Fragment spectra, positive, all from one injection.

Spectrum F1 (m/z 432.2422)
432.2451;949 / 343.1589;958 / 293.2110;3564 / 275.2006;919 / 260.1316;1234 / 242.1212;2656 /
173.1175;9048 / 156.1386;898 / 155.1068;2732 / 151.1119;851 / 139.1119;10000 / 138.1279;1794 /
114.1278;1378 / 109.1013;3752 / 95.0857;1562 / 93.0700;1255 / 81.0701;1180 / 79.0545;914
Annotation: Tentative composition C21H38NO6S+. This scan alone may not settle the call. (p = 0.75). Observed at 547 s.
Peak assignments: m/z 79.0545 C6H7+; m/z 81.0701 C6H9+; m/z 93.0700 C7H9+; m/z 95.0857 C7H11+; m/z 109.1013 C8H13+; m/z 114.1278 C7H16N+; m/z 138.1279 C9H16N+; m/z 139.1119 C9H15O+; m/z 151.1119 C10H15O+; m/z 155.1068 C9H15O2+; m/z 156.1386 C9H18NO+; m/z 173.1175 C9H17O3+; m/z 242.1212 C12H20NO2S+; m/z 260.1316 C12H22NO3S+; m/z 275.2006 C18H27O2+; m/z 293.2110 C18H29O3+; m/z 343.1589 C17H27O5S+; m/z 432.2451 C21H38NO6S+ precursor

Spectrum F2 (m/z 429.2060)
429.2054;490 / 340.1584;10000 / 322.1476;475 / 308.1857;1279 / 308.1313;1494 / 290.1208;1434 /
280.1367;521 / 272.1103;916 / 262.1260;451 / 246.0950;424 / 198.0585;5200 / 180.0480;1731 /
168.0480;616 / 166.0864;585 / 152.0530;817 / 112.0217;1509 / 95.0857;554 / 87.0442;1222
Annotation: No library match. Formula: undetermined. Low-mass fragments fit 95.0857 C7H11+, 87.0442 C4H7O2+. Observed at 548 s.

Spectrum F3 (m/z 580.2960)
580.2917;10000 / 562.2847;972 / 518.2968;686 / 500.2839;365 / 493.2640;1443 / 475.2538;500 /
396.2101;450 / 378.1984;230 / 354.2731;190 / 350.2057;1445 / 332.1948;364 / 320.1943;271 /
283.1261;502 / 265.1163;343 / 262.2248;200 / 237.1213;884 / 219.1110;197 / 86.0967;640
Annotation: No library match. Formula: undetermined. Precursor loses H2O to 562.2847. Low-mass fragments fit 86.0967 C5H12N+. Commonly read as 86.0967 (leucine or isoleucine immonium), though other structures fit. Observed at 550 s.

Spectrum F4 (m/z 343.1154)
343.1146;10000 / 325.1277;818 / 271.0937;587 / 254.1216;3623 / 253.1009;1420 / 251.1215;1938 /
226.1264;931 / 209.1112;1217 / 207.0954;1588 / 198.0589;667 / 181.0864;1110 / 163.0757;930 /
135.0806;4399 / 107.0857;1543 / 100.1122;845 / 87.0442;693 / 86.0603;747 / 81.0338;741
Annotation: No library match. Candidate ion formulas, none certain: C15H23N2O3S2+ (score 0.10, explains 96%). Low-mass fragments fit 135.0806 C9H11O+, 107.0857 C8H11+, 100.1122 C6H14N+, 87.0442 C4H7O2+, 86.0603 C4H8NO+, 81.0338 C5H5O+. Observed at 551 s.

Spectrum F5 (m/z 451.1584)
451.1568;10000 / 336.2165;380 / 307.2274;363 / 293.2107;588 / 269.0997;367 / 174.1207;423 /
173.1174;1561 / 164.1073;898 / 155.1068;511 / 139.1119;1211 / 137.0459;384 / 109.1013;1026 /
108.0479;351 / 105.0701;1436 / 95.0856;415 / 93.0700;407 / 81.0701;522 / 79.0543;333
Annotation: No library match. Formula: undetermined. Low-mass fragments fit 173.1174 C9H17O3+, 164.1073 C10H14NO+, 155.1068 C9H15O2+, 139.1119 C9H15O+, 137.0459 C5H5N4O+, 109.1013 C8H13+, 105.0701 C8H9+, 95.0856 C7H11+, 93.0700 C7H9+, 81.0701 C6H9+, 79.0543 C6H7+. Observed at 552 s.

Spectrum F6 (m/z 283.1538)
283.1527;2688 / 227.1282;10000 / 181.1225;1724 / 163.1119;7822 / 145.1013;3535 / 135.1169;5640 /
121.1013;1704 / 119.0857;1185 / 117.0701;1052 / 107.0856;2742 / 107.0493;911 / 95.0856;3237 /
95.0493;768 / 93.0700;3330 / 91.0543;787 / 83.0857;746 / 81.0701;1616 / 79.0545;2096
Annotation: Likely formula C15H22O5 ([M+H]+, ion C15H23O5+). (p = 0.81). Observed at 553 s.
Peak assignments: m/z 79.0545 C6H7+; m/z 81.0701 C6H9+; m/z 83.0857 C6H11+; m/z 91.0543 C7H7+; m/z 93.0700 C7H9+; m/z 95.0493 C6H7O+; m/z 95.0856 C7H11+; m/z 107.0493 C7H7O+; m/z 107.0856 C8H11+; m/z 117.0701 C9H9+; m/z 119.0857 C9H11+; m/z 121.1013 C9H13+; m/z 135.1169 C10H15+; m/z 145.1013 C11H13+; m/z 163.1119 C11H15O+; m/z 181.1225 C11H17O2+; m/z 227.1282 C12H19O4+; m/z 283.1527 C15H23O5+ precursor

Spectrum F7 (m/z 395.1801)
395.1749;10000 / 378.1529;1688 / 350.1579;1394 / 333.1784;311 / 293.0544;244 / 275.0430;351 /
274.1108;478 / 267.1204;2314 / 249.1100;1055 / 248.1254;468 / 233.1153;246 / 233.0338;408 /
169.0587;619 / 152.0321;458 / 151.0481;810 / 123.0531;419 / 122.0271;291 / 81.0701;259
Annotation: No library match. Candidate ion formulas, none certain: C17H28N2NaO7+ (score 0.46, explains 73%). Precursor loses NH3 to 378.1529, CH3NO to 350.1579. Low-mass fragments fit 81.0701 C6H9+. Observed at 553 s.

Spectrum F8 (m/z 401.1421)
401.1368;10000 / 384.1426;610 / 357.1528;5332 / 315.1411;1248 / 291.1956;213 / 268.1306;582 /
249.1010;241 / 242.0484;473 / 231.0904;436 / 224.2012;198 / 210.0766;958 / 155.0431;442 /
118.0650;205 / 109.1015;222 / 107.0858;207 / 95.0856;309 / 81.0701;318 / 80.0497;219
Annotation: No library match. Formula: undetermined. Precursor loses CO2 to 357.1528, C3H2O3 to 315.1411. Low-mass fragments fit 95.0856 C7H11+, 81.0701 C6H9+. Observed at 554 s.

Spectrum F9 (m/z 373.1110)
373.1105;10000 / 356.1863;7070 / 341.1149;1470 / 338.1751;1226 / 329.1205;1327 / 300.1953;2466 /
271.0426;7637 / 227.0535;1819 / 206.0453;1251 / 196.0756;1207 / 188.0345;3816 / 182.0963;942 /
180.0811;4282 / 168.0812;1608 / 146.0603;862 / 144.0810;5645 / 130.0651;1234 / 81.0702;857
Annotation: Composition C14H22NaO10+; not identified further. This scan alone may not settle the call. Some main peaks are unassigned, so the spectrum may be mixed. Observed at 557 s.

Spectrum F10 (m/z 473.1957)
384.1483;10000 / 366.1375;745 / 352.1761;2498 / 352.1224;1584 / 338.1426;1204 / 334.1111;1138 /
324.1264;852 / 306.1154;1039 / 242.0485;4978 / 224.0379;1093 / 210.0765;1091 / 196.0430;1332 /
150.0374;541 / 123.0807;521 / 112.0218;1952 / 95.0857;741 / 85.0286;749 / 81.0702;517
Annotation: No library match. Candidate ion formulas, none certain: C21H33N2O8S+ (score 0.23, explains 92%). Low-mass fragments fit 123.0807 C8H11O+, 95.0857 C7H11+, 85.0286 C4H5O2+, 81.0702 C6H9+. Observed at 558 s.

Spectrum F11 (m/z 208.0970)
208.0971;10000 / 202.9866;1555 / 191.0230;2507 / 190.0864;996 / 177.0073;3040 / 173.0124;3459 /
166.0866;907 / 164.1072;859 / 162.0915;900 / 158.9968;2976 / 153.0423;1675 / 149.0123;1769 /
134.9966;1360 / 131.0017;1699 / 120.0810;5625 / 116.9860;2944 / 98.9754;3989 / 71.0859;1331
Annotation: Tentative composition C11H14NO3+. Some main peaks are unassigned, so the spectrum may be mixed. Observed at 562 s.

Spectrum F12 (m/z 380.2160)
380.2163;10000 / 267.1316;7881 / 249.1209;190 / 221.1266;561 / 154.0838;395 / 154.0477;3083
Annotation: Likely formula C17H31N3O5 ([M+Na]+, ion C17H31N3NaO5+). (p = 0.82). Observed at 563 s.
Peak assignments: m/z 154.0477 C5H9NNaO3+; m/z 154.0838 C6H13NNaO2+; m/z 221.1266 C10H18N2NaO2+; m/z 267.1316 C11H20N2NaO4+; m/z 380.2163 C17H31N3NaO5+ precursor

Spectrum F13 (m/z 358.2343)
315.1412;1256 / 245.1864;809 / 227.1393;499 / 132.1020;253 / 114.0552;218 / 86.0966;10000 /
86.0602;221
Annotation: Likely formula C17H31N3O5 ([M+H]+, ion C17H32N3O5+). (p = 0.89). Observed at 563 s.
Peak assignments: m/z 86.0966 C5H12N+; m/z 227.1393 C11H19N2O3+; m/z 245.1864 C12H25N2O3+

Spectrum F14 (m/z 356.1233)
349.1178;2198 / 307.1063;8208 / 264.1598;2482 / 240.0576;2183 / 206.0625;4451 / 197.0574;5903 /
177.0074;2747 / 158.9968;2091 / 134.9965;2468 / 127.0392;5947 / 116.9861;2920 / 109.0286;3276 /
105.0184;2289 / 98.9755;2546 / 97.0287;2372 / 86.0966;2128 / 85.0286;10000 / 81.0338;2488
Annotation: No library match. Formula: undetermined. Low-mass fragments fit 127.0392 C6H7O3+, 109.0286 C6H5O2+, 105.0184 C3H5O4+, 97.0287 C5H5O2+, 86.0966 C5H12N+, 85.0286 C4H5O2+, 81.0338 C5H5O+. Commonly read as 86.0966 (leucine or isoleucine immonium), though other structures fit. Observed at 563 s.

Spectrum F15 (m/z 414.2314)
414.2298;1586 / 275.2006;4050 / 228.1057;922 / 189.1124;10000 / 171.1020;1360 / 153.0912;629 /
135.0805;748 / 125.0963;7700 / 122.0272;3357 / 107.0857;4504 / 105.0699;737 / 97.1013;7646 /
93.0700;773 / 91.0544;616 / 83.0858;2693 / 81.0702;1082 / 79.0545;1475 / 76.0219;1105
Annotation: Likely formula C21H35NO5S ([M+H]+, ion C21H36NO5S+). (p = 0.80). Observed at 564 s.
Ranked candidates for C21H35NO5S [M+H]+: CCC=CCC=CC(CC(=O)CCCCCCCC(=O)O)SCC(N)C(=O)O (in silico) 17%; not listed 83%
Peak assignments: m/z 76.0219 C2H6NS+; m/z 79.0545 C6H7+; m/z 81.0702 C6H9+; m/z 83.0858 C6H11+; m/z 91.0544 C7H7+; m/z 93.0700 C7H9+; m/z 97.1013 C7H13+; m/z 105.0699 C8H9+; m/z 107.0857 C8H11+; m/z 122.0272 C3H8NO2S+; m/z 125.0963 C8H13O+; m/z 135.0805 C9H11O+; m/z 153.0912 C9H13O2+; m/z 171.1020 C9H15O3+; m/z 189.1124 C9H17O4+; m/z 228.1057 C11H18NO2S+; m/z 275.2006 C18H27O2+; m/z 414.2298 C21H36NO5S+ precursor

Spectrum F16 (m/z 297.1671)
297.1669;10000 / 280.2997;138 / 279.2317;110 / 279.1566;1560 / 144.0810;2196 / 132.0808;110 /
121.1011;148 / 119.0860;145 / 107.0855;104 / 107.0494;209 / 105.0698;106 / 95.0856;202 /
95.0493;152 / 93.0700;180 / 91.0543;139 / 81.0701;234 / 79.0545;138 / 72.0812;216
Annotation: Tentative composition C14H26NaO5+. This spectrum alone may not be enough to confirm it. Observed at 565 s.

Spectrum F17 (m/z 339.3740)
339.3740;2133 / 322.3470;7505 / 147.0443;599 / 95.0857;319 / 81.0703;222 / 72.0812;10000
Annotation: [M+H]+ of C22H46N2; a weak lead is N'-[(Z)-octadec-9-enyl]butane-1,4-diamine, CCCCCCCCC=CCCCCCCCCNCCCCN or something close to it. Class: Organonitrogen compounds. (p = 0.68). Observed at 567 s.
Ranked candidates for C22H46N2 [M+H]+: N'-[(Z)-octadec-9-enyl]butane-1,4-diamine, CCCCCCCCC=CCCCCCCCCNCCCCN 68%; not listed 32%
Peak assignments: m/z 72.0812 C4H10N+; m/z 322.3470 C22H44N+; m/z 339.3740 C22H47N2+ precursor

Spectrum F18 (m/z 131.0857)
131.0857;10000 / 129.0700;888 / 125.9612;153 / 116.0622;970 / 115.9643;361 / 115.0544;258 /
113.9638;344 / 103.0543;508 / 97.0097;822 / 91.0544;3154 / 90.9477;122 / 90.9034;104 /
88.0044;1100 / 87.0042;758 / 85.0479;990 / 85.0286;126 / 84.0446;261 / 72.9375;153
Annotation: Composition C10H11+; not identified further. Observed at 567 s.

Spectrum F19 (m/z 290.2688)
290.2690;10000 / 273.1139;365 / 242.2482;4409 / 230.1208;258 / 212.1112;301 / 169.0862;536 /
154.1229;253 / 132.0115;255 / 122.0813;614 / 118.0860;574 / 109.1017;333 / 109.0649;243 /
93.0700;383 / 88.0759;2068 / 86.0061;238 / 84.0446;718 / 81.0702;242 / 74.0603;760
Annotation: Tentative composition C16H36NO3+. (p = 0.66). Observed at 570 s.
Peak assignments: m/z 74.0603 C3H8NO+; m/z 81.0702 C6H9+; m/z 84.0446 C4H6NO+; m/z 88.0759 C4H10NO+; m/z 93.0700 C7H9+; m/z 109.0649 C7H9O+; m/z 109.1017 C8H13+; m/z 118.0860 C5H12NO2+; m/z 122.0813 C4H12NO3+; m/z 154.1229 C9H16NO+; m/z 242.2482 C15H32NO+; m/z 290.2690 C16H36NO3+ precursor

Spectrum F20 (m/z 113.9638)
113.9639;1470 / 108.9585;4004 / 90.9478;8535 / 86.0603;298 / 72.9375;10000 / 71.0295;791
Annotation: Likely iron adduct ion: FeC2H4NO+. (p = 0.97). Observed at 571 s.

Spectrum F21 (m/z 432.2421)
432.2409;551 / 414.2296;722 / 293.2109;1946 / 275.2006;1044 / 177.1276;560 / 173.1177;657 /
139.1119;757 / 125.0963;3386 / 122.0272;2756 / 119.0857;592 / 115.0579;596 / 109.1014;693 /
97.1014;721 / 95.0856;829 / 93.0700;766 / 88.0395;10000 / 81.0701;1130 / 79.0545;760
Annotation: Tentative composition C21H38NO6S+. (p = 0.74). Observed at 572 s.
Peak assignments: m/z 79.0545 C6H7+; m/z 81.0701 C6H9+; m/z 88.0395 C3H6NO2+; m/z 93.0700 C7H9+; m/z 95.0856 C7H11+; m/z 97.1014 C7H13+; m/z 109.1014 C8H13+; m/z 115.0579 C6H11S+; m/z 119.0857 C9H11+; m/z 122.0272 C3H8NO2S+; m/z 125.0963 C8H13O+; m/z 139.1119 C9H15O+; m/z 173.1177 C9H17O3+; m/z 177.1276 C12H17O+; m/z 275.2006 C18H27O2+; m/z 293.2109 C18H29O3+; m/z 414.2296 C21H36NO5S+; m/z 432.2409 C21H38NO6S+ precursor

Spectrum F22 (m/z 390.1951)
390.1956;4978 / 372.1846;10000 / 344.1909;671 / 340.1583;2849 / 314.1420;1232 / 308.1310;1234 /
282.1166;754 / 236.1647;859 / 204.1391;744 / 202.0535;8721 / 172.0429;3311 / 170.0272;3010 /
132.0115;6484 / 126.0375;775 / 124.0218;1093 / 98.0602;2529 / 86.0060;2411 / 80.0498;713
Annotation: Likely formula C18H31NO6S ([M+H]+, ion C18H32NO6S+). (p = 0.89). Observed at 572 s.
Peak assignments: m/z 80.0498 C5H6N+; m/z 86.0060 C3H4NS+; m/z 98.0602 C5H8NO+; m/z 124.0218 C6H6NS+; m/z 126.0375 C6H8NS+; m/z 132.0115 C4H6NO2S+; m/z 170.0272 C7H8NO2S+; m/z 172.0429 C7H10NO2S+; m/z 202.0535 C8H12NO3S+; m/z 204.1391 C13H18NO+; m/z 236.1647 C14H22NO2+; m/z 308.1310 C16H22NO3S+; m/z 314.1420 C15H24NO4S+; m/z 340.1583 C17H26NO4S+; m/z 344.1909 C17H30NO4S+; m/z 372.1846 C18H30NO5S+; m/z 390.1956 C18H32NO6S+ precursor

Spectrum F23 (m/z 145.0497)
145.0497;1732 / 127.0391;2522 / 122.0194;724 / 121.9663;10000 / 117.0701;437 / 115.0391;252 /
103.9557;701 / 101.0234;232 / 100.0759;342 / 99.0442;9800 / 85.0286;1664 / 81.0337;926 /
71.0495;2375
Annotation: Composition C6H9O4+; not identified further. (p = 1.00). Observed at 574 s.
Peak assignments: m/z 71.0495 C4H7O+; m/z 81.0337 C5H5O+; m/z 85.0286 C4H5O2+; m/z 99.0442 C5H7O2+; m/z 127.0391 C6H7O3+; m/z 145.0497 C6H9O4+ precursor

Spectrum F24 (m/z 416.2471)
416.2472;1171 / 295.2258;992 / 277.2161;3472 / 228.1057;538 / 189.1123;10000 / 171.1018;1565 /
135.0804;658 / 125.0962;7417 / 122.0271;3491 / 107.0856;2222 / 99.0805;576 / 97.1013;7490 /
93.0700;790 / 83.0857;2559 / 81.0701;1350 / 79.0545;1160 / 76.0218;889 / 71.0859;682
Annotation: Likely formula C21H37NO5S ([M+H]+, ion C21H38NO5S+). (p = 0.70). Observed at 574 s.
Ranked candidates for C21H37NO5S [M+H]+: CCCCCC=CC(CC(=O)CCCCCCCC(=O)O)SCC(N)C(=O)O (in silico) 15%; not listed 85%
Peak assignments: m/z 71.0859 C5H11+; m/z 76.0218 C2H6NS+; m/z 79.0545 C6H7+; m/z 81.0701 C6H9+; m/z 83.0857 C6H11+; m/z 93.0700 C7H9+; m/z 97.1013 C7H13+; m/z 99.0805 C6H11O+; m/z 107.0856 C8H11+; m/z 122.0271 C3H8NO2S+; m/z 125.0962 C8H13O+; m/z 135.0804 C9H11O+; m/z 171.1018 C9H15O3+; m/z 189.1123 C9H17O4+; m/z 228.1057 C11H18NO2S+; m/z 277.2161 C18H29O2+; m/z 295.2258 C18H31O3+; m/z 416.2472 C21H38NO5S+ precursor

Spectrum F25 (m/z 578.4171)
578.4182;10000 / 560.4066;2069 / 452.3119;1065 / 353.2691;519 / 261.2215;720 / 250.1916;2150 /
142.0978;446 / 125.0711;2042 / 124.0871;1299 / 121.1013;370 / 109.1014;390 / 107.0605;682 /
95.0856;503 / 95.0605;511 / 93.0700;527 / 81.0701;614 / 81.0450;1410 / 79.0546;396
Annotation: Tentative composition C32H56N3O6+. (p = 0.59). Observed at 575 s.
Peak assignments: m/z 79.0546 C6H7+; m/z 81.0450 C4H5N2+; m/z 81.0701 C6H9+; m/z 93.0700 C7H9+; m/z 95.0605 C5H7N2+; m/z 95.0856 C7H11+; m/z 107.0605 C6H7N2+; m/z 109.1014 C8H13+; m/z 121.1013 C9H13+; m/z 124.0871 C6H10N3+; m/z 125.0711 C6H9N2O+; m/z 142.0978 C6H12N3O+; m/z 250.1916 C14H24N3O+; m/z 261.2215 C18H29O+; m/z 353.2691 C21H37O4+; m/z 452.3119 C24H42N3O5+; m/z 560.4066 C32H54N3O5+; m/z 578.4182 C32H56N3O6+ precursor

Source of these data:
Source: Solanum lycopersicum
Mass spectrometer: Q Exactive
Material: Placenta
Method: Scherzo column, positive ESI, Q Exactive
Extract: methanol-water (1:1)
Study: Tomato Endophyte Positive Mode
